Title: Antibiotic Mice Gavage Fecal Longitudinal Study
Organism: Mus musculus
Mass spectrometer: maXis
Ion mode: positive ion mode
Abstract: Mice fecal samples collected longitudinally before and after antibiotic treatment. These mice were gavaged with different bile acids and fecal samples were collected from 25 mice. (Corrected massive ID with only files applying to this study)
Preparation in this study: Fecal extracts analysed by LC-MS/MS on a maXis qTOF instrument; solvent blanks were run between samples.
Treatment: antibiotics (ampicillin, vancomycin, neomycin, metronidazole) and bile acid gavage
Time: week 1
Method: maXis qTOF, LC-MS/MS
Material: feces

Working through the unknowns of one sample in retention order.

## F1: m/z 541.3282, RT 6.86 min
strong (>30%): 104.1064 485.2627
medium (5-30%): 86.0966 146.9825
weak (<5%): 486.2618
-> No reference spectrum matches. No confident formula. Small ions: 104.1064 C5H14NO+, 86.0966 C5H12N+. Often a marker: 104.1064 (choline); isomers are possible.

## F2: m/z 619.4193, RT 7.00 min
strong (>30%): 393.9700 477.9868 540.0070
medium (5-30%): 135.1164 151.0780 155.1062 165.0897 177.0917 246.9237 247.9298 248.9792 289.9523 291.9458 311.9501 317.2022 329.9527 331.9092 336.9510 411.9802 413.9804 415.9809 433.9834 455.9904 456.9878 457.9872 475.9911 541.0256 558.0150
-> Ion formula probably C36H59O8+. Some main peaks are unassigned, so the spectrum may be mixed.

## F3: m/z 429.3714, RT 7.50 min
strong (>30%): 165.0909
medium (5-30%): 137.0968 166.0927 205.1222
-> Ion formula probably C29H49O2+. This scan alone may not settle the call. (p = 0.72).
Peak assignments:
  205.1222: C13H17O2+
  165.0909: C10H13O2+
  137.0968: C9H13O+

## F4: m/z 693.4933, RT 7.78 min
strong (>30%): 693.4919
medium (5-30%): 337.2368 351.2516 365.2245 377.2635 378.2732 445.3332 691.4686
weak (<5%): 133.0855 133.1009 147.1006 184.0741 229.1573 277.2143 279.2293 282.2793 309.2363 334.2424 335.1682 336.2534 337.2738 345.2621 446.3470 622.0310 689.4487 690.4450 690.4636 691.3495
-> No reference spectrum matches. No confident formula. Small ions: 133.1009 C10H13+, 133.0855 C6H13O3+.
